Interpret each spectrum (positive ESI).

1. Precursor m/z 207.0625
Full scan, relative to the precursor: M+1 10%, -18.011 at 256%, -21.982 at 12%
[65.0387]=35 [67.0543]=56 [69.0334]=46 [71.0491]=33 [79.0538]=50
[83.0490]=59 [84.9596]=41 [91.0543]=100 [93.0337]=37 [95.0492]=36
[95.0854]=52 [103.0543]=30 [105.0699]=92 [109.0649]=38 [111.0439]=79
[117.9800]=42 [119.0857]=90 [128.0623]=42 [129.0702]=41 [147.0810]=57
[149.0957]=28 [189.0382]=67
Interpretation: Tentative composition C9H12NaO4+. RT 3.7 min. CE 60.
Assigned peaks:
- 111.0439 C6H7O2+ (C3H5NaO2 lost)
- 109.0649 C7H9O+ (C2H3NaO3 lost)
- 105.0699 C8H9+
- 103.0543 C8H7+
- 95.0854 C7H11+
- 95.0492 C6H7O+
- 93.0337 C6H5O+
- 91.0543 C7H7+
- 83.0490 C5H7O+
- 79.0538 C6H7+
- 71.0491 C4H7O+
- 69.0334 C4H5O+
- 67.0543 C5H7+
- 65.0387 C5H5+

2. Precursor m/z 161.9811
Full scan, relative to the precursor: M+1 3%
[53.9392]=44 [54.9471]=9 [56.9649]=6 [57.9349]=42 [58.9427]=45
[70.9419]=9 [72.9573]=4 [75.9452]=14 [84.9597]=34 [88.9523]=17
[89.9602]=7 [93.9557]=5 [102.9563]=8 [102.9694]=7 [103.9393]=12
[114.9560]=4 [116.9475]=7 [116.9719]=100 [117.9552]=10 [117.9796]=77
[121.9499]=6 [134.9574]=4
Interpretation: Likely inorganic or metal-containing ion. RT 3.7 min. CE 60.

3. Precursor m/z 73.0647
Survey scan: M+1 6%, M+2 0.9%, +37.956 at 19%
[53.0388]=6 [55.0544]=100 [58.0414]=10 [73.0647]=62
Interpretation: Ion C4H9O+, likely [M+H]+ of C4H8O; structure open. Likely class: Organooxygen compounds. RT 3.7 min. CE 60.
Assigned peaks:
- 73.0647 C4H9O+ (precursor)
- 55.0544 C4H7+ (H2O lost)
Ranked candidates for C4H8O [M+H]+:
- Butanone, CCC(C)=O, p=30%
- 2-methylpropanal, CC(C)C=O, p=11%
- something else, p=59%

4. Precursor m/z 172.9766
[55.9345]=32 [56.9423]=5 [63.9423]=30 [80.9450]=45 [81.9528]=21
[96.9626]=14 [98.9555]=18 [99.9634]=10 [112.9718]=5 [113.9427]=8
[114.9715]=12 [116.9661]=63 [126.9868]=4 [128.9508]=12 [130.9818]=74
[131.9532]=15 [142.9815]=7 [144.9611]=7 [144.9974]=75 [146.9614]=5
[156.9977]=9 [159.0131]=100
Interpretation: Likely inorganic or metal-containing ion. The spectrum may be mixed. RT 3.7 min. CE 60.

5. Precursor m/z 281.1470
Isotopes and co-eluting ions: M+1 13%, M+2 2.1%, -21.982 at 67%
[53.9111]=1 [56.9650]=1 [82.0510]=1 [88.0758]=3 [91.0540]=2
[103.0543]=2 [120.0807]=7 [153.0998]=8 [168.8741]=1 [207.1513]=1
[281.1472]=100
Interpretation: Ion C12H22N2NaO4+, likely [M+Na]+ of C12H22N2O4; structure open. Another ion of the same compound would help confirm this. RT 3.7 min. CE 60.
Assigned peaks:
- 281.1472 C12H22N2NaO4+ (precursor)
- 153.0998 C6H14N2NaO+
- 120.0807 C8H10N+
- 103.0543 C8H7+
- 91.0540 C7H7+
- 88.0758 C4H10NO+

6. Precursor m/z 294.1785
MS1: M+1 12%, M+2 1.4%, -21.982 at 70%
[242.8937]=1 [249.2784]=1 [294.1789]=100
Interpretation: Ion formula C13H25N3NaO3+; adduct and structure open. Another ion of the same compound would help confirm this. RT 3.8 min. CE 60.

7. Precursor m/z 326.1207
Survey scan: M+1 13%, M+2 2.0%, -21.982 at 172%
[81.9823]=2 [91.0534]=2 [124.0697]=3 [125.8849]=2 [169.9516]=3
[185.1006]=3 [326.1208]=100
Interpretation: Ion formula C13H21NNaO7+; adduct and structure open. Another ion of the same compound would help confirm this. RT 3.8 min. CE 60.

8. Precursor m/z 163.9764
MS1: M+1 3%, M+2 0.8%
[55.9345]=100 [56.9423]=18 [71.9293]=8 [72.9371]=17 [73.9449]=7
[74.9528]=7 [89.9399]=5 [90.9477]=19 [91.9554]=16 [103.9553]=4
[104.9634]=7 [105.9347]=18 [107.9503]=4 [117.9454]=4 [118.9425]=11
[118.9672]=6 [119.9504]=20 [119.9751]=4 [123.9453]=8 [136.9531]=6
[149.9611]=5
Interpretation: Likely inorganic or metal-containing ion. RT 3.8 min. CE 60.

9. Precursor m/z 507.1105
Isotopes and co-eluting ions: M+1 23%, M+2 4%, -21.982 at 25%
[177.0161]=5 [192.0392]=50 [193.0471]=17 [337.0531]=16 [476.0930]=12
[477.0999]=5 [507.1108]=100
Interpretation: Tentatively COc1cc(O)cc(OC)c1OC1OC(COC(=O)c2cc(O)c(O)c(O)c2)C(O)C(O)C1O or a related isomer (C21H24O13, [M+Na]+). Likely class: Organooxygen compounds. RT 3.8 min. CE 60.
Assigned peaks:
- 507.1108 C21H24NaO13+ (precursor)
- 477.0999 C20H22NaO12+ (CH2O lost)
- 476.0930 C20H21NaO12+•
- 337.0531 C13H14NaO9+
- 193.0471 C8H10NaO4+
- 192.0392 C8H9NaO4+•
- 177.0161 C7H6NaO4+

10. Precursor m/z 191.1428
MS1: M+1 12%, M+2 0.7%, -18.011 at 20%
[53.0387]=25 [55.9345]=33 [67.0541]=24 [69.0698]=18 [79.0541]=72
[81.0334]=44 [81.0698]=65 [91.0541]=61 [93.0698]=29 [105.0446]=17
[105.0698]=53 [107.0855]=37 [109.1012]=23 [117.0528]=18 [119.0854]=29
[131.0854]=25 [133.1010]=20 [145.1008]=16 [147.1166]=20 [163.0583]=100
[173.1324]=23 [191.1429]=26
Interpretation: Ion formula C13H19O+; adduct and structure open. RT 3.8 min. CE 60.
Assigned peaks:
- 191.1429 C13H19O+ (precursor)
- 173.1324 C13H17+ (H2O lost)
- 147.1166 C11H15+ (C2H4O lost)
- 145.1008 C11H13+ (C2H6O lost)
- 133.1010 C10H13+ (C3H6O lost)
- 131.0854 C10H11+ (C3H8O lost)
- 119.0854 C9H11+ (C4H8O lost)
- 109.1012 C8H13+ (C5H6O lost)
- 107.0855 C8H11+ (C5H8O lost)
- 105.0698 C8H9+ (C5H10O lost)
- 93.0698 C7H9+ (C6H10O lost)
- 91.0541 C7H7+
- 81.0698 C6H9+
- 81.0334 C5H5O+
- 79.0541 C6H7+
- 69.0698 C5H9+
- 67.0541 C5H7+
- 53.0387 C4H5+

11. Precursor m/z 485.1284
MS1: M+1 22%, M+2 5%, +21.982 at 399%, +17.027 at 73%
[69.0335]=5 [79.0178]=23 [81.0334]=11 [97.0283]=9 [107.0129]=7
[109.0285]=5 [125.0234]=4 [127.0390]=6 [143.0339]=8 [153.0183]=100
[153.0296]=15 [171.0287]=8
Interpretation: Tentatively COc1cc(O)cc(OC)c1OC1OC(COC(=O)c2cc(O)c(O)c(O)c2)C(O)C(O)C1O or a related isomer (C21H24O13, [M+H]+). Likely class: Organooxygen compounds. RT 3.9 min. CE 60.
Assigned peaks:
- 171.0287 C7H7O5+
- 153.0183 C7H5O4+
- 143.0339 C6H7O4+
- 127.0390 C6H7O3+
- 125.0234 C6H5O3+
- 109.0285 C6H5O2+
- 97.0283 C5H5O2+
- 81.0334 C5H5O+
- 79.0178 C5H3O+
- 69.0335 C4H5O+

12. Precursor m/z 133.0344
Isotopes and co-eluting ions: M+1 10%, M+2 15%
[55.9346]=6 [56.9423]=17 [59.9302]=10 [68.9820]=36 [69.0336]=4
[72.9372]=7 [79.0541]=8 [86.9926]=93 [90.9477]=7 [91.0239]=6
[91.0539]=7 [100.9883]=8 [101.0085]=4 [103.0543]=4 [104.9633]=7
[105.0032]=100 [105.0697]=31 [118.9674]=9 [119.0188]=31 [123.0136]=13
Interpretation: Probably not a sample metabolite as such: magnesium adduct ion, MgC3H9O4+. RT 3.9 min. CE 60.

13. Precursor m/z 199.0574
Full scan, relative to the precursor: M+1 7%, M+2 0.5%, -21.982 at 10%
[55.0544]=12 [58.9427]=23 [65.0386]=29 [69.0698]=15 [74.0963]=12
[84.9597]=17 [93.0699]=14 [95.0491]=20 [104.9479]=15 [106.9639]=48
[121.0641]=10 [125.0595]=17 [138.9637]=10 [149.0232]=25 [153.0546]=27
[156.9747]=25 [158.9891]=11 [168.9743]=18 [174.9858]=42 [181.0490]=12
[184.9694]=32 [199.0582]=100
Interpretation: Tentative composition C7H12NaO5+. A better scan would help confirm this. Some main peaks are unassigned, so the spectrum may be mixed. RT 3.9 min. CE 60.

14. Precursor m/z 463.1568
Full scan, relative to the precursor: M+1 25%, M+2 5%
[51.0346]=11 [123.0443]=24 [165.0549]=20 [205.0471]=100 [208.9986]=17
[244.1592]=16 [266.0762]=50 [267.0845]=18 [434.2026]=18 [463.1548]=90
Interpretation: Tentatively COc1cc(C(O)C(CO)Oc2c(OC)cc(C(O)C(O)CO)cc2OC)ccc1O (C21H28O10, [M+Na]+). RT 3.9 min. CE 60.
Assigned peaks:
- 463.1548 C21H28NaO10+ (precursor)
- 267.0845 C11H16NaO6+
- 266.0762 C11H15NaO6+•
- 205.0471 C9H10NaO4+
- 165.0549 C9H9O3+
- 123.0443 C7H7O2+
Ranked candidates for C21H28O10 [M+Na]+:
- COc1cc(C(O)C(CO)Oc2c(OC)cc(C(O)C(O)CO)cc2OC)ccc1O, p=69%
- something else, p=31%

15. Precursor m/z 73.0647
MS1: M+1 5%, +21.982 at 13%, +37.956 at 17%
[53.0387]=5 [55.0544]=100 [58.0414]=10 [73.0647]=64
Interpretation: Ion C4H9O+, likely [M+H]+ of C4H8O; structure open. Likely class: Organooxygen compounds. RT 3.9 min. CE 60.
Assigned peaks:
- 73.0647 C4H9O+ (precursor)
- 55.0544 C4H7+ (H2O lost)
Ranked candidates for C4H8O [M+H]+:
- Butanone, CCC(C)=O, p=30%
- 2-methylpropanal, CC(C)C=O, p=11%
- something else, p=59%

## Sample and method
Organism: Quercus ilex
MS platform: Thermo Q Exactive Orbitrap
Treatment: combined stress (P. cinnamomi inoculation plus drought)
Material: leaf
Method: positive mode
Time: day 12
This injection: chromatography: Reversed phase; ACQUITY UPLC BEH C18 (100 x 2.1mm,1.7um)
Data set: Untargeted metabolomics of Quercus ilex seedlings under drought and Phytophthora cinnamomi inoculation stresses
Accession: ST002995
